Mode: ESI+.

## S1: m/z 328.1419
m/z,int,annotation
91.0556,12,C7H7+
97.0319,9,
103.0534,13,C8H7+
105.0709,13,C8H9+
107.0465,12,
120.0809,100,C8H10N+
129.0680,14,
129.1037,13,
130.0682,11,
132.0576,11,
132.0821,67,C9H10N+
133.0860,19,
134.0945,11,
143.0598,9,
156.0797,13,C11H10N+
161.0668,26,
162.0929,10,C10H12NO+
166.0853,12,C9H12NO2+
171.0880,9,
192.9861,12,
198.0872,16,
202.0862,13,C12H12NO2+
228.1006,12,C14H14NO2+
244.0990,14,C14H14NO3+ (CH8O4 lost)
246.1124,14,C14H16NO3+ (CH6O4 lost)
264.1220,36,C14H18NO4+ (CH2O2 + H2O lost)
265.1281,13,
292.1212,16,C15H18NO5+ (2 H2O lost)
Interpretation: C15H22NO7+; most likely C15H21NO7 as [M+H]+. No structure assigned. RT = 853 s

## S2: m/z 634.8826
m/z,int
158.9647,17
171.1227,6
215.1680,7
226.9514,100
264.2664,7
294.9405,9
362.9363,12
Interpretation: Reads as inorganic or metal-containing ion. RT = 2070 s

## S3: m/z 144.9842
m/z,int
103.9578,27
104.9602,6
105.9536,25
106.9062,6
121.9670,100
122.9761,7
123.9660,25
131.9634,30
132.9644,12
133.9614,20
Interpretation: Reads as inorganic or metal-containing ion. RT = 2350 s

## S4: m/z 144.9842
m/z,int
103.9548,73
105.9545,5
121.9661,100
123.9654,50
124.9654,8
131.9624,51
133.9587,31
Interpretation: Reads as inorganic or metal-containing ion. RT = 2950 s

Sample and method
Source: Pseudomonas aeruginosa
MS platform: maXis
Preparation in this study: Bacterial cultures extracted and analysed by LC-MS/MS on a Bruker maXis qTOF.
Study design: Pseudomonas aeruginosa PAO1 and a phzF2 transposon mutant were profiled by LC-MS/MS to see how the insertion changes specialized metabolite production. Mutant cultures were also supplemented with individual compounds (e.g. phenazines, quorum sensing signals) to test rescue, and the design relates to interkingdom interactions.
Genotype: phzF2 transposon insertion mutant
Strain: PAO1 phzF2 transposon mutant
Treatment: Pseudomonas quinolone signal
Study: Paeruginosa PAO1 - PhzF2 metabolomics
Repository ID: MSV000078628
